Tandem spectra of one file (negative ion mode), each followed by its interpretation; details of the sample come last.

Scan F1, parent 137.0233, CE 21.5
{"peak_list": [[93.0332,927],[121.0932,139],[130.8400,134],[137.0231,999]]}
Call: Likely inorganic or metal-containing ion. This scan alone may not settle the call. The spectrum may be mixed. Retention time: 574 s.

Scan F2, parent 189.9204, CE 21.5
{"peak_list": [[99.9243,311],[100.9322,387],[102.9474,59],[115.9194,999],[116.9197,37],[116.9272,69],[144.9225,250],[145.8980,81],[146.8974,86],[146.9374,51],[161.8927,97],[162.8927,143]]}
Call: Likely inorganic or metal-containing ion. Retention time: 574 s.

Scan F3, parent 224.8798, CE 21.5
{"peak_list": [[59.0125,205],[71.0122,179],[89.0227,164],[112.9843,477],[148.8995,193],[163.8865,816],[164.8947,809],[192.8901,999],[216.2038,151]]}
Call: Likely inorganic or metal-containing ion. Retention time: 575 s.

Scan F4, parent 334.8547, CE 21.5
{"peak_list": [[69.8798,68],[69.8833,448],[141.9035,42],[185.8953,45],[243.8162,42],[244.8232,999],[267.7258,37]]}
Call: Likely inorganic or metal-containing ion. Retention time: 575 s.

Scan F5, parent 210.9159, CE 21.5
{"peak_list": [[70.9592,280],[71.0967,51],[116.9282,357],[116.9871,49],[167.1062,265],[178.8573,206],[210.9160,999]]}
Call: Likely inorganic or metal-containing ion. Retention time: 575 s.

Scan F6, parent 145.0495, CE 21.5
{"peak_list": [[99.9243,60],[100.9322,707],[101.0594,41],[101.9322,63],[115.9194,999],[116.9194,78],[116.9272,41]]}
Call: Likely inorganic or metal-containing ion. The spectrum may be mixed. Retention time: 576 s.

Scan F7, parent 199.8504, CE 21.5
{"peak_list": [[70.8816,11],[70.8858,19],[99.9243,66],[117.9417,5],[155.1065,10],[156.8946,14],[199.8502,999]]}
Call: Likely inorganic or metal-containing ion. Retention time: 574 s.

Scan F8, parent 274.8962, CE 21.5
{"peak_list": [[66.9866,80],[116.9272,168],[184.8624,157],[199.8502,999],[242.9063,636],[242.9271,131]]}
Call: Likely inorganic or metal-containing ion. Retention time: 575 s.

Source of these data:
Organism or sample type: Solanum lycopersicum
Instrument: Thermo Q Exactive Plus Orbitrap
Run details: material: roots; treatment: hypoxia (48 h waterlogging); extract: isopropanol/chloroform/methanol lipid extraction; strain: Moneymaker; method: C30 reversed phase, negative mode; chromatography: Reversed phase; Thermo Accucore C30 (150 x 2.1mm,2.6um)
Data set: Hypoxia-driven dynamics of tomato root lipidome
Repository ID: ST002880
